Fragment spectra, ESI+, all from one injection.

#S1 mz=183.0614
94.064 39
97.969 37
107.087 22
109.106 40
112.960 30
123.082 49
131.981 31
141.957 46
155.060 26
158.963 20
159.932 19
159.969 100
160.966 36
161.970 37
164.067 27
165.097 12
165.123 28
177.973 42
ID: Fragments with one fitting formula: 123.082 C8H11O+, 107.087 C8H11+. Retention 2.8 min.

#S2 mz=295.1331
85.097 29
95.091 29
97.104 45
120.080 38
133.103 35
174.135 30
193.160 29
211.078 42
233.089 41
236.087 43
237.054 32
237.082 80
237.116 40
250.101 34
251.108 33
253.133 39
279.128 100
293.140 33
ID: Not annotated. Retention 2.8 min.

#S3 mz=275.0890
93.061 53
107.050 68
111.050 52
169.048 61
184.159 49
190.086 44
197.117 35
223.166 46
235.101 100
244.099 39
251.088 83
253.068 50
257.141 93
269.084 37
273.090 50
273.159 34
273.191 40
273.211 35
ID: Best ion formula, uncertain: C15H15O5+. A better scan would help confirm this. Some main peaks are unassigned, so the spectrum may be mixed. Retention 3.2 min.

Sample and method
Organism: Homo sapiens
Acquired on: maXis
Extract: 80% methanol
Material: skin swab
Treatment: decomposition of donor body outdoors
Clinical group: deceased
Method: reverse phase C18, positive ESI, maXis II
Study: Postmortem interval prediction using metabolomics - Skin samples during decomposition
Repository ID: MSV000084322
